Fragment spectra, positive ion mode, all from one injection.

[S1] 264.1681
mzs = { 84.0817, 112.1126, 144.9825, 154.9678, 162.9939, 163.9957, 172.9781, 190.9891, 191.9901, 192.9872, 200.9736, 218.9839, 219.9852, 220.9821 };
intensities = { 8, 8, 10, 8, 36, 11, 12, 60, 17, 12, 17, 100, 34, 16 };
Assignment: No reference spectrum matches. No formula scored well. By mass alone: 112.1126 C7H14N+, 84.0817 C5H10N+. tR 0.2 min.

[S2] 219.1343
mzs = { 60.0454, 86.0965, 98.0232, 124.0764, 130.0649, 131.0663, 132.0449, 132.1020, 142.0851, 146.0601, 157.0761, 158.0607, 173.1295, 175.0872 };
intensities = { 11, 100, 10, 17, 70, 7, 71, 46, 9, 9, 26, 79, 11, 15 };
assignment = ["C2H6NO+", "C5H12N+", "C4H4NO2+", "C7H10NO+ (loss of C2H9NO3)", "C9H8N+ (loss of H11NO4)", "", "", "C6H14NO2+ (loss of C3H5NO2)", "C7H12NO2+ (loss of C2H7NO2)", "", "", "", "C8H17N2O2+ (loss of CH2O2)", ""]
Assignment: Tentatively Serylleucine, CC(C)CC(NC(=O)C(N)CO)C(=O)O or a related isomer (C9H18N2O4, [M+H]+). Likely class: Carboxylic acids and derivatives. Confidence 0.56. tR 0.7 min.
Ranked candidates for C9H18N2O4 [M+H]+: Serylleucine, CC(C)CC(NC(=O)C(N)CO)C(=O)O: 0.16; Ser-Ile, CCC(C)C(NC(=O)C(N)CO)C(=O)O: 0.04; none of these: 0.80

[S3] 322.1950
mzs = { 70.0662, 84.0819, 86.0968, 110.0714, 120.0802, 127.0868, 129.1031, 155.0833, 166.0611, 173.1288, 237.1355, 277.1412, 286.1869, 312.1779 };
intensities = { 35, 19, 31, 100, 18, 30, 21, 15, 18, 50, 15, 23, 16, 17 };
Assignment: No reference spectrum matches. No formula scored well. By mass alone: 86.0968 C5H12N+, 84.0819 C5H10N+, 70.0662 C4H8N+. tR 0.8 min.

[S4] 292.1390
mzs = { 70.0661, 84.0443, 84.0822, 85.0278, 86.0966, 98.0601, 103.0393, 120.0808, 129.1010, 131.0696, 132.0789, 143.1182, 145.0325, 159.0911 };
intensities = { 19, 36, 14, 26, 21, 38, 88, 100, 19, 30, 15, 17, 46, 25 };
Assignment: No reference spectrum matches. No formula scored well. By mass alone: 120.0808 C8H10N+, 103.0393 C4H7O3+, 86.0966 C5H12N+, 84.0822 C5H10N+, 70.0661 C4H8N+. tR 0.8 min.

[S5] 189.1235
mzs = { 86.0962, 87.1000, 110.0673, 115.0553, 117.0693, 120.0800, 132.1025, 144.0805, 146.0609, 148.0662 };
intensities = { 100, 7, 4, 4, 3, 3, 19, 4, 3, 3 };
assignment = ["C5H12N+", "", "", "", "", "", "C6H14NO2+ (loss of C2H3NO)", "", "", ""]
Assignment: Tentatively Gly-Leu, CC(C)CC(NC(=O)CN)C(=O)O or a related isomer (C8H16N2O3, [M+H]+). Likely class: Carboxylic acids and derivatives. Confidence 0.54. tR 0.8 min.
Ranked candidates for C8H16N2O3 [M+H]+: Gly-Leu, CC(C)CC(NC(=O)CN)C(=O)O: 0.49; Gly-Ile, CCC(C)C(NC(=O)CN)C(=O)O: 0.03; none of these: 0.48

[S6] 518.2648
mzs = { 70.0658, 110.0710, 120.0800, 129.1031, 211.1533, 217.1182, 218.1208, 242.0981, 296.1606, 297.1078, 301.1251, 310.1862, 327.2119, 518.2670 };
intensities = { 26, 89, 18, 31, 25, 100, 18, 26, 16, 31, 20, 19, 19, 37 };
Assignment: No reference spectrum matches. No formula scored well. By mass alone: 70.0658 C4H8N+. tR 0.8 min.

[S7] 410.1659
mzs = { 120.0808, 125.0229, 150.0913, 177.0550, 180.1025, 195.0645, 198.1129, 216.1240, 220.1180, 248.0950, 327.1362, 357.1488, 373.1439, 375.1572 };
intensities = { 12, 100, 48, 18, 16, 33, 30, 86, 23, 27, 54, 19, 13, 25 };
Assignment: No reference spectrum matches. No formula scored well. By mass alone: 120.0808 C8H10N+. tR 0.9 min.

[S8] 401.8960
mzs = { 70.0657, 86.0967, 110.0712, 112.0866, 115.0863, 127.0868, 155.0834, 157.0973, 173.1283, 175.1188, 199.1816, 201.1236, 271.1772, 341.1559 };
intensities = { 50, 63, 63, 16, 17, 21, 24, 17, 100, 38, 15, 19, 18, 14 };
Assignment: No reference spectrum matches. No formula scored well. By mass alone: 115.0863 C5H11N2O+, 86.0967 C5H12N+, 70.0657 C4H8N+. tR 0.9 min.

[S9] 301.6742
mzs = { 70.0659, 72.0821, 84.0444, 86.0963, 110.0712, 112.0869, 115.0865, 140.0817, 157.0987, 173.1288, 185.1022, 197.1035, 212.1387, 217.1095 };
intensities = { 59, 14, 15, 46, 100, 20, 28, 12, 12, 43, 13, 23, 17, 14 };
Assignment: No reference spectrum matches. No formula scored well. By mass alone: 86.0963 C5H12N+, 84.0444 C4H6NO+, 72.0821 C4H10N+, 70.0659 C4H8N+. tR 0.9 min.

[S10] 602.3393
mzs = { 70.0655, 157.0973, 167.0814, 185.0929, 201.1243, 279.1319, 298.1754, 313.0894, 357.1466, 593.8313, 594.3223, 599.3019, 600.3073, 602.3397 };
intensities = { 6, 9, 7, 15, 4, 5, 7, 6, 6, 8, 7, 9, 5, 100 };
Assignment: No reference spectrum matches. No formula scored well. By mass alone: 70.0655 C4H8N+. tR 0.9 min.

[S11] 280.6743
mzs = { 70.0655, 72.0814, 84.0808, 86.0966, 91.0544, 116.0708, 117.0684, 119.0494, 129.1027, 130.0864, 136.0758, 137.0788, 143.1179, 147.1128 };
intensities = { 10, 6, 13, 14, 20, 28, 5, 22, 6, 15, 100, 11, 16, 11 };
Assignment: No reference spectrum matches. No formula scored well. By mass alone: 72.0814 C4H10N+, 70.0655 C4H8N+. tR 0.9 min.

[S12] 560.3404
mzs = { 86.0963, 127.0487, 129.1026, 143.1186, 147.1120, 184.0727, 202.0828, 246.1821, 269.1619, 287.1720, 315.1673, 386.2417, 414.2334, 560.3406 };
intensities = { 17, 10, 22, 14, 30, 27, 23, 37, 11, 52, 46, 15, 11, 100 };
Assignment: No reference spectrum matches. No formula scored well. By mass alone: 147.1120 C6H15N2O2+, 86.0963 C5H12N+. tR 0.9 min.

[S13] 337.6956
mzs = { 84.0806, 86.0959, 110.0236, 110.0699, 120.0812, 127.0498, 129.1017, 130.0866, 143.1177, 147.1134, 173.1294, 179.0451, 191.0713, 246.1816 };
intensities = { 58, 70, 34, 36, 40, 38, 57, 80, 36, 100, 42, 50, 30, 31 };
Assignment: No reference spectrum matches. No formula scored well. By mass alone: 120.0812 C8H10N+, 86.0959 C5H12N+, 84.0806 C5H10N+. tR 1.0 min.

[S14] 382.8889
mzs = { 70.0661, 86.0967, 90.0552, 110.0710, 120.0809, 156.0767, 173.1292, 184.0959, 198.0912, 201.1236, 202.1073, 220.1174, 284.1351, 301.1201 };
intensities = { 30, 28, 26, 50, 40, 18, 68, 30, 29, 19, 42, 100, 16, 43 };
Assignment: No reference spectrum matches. No formula scored well. By mass alone: 120.0809 C8H10N+, 90.0552 C3H8NO2+, 86.0967 C5H12N+, 70.0661 C4H8N+. tR 1.0 min.

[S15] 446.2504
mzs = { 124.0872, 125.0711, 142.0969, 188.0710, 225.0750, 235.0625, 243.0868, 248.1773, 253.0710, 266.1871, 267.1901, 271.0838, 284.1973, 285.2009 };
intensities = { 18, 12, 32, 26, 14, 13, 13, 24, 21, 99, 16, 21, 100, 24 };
assignment = ["C6H10N3+", "C6H9N2O+", "C6H12N3O+", "C11H10NO2+", "C11H13O5+", "", "C11H15O6+", "C14H22N3O+", "", "C14H24N3O2+", "", "C12H15O7+", "C14H26N3O3+", ""]
Assignment: Likely formula C20H35N3O8 ([M+H]+, ion C20H36N3O8+). Confidence 0.74. tR 1.2 min.

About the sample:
Source given for the study: food metagenome
Acquired on: maXis
Preparation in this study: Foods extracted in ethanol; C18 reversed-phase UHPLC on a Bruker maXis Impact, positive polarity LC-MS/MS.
Study design: Untargeted LC-MS/MS metabolomics of simple and complex foods extracted in ethanol, part of a global food survey (plate 1). Samples were run at different dilutions alongside solvent blanks and standard mixes.
Run details: dose: 1x dilution; extract: ethanol; method: C18 RP-UHPLC, positive mode, maXis Impact; material: food
Title: FOOD Project - Plate 1
Tags: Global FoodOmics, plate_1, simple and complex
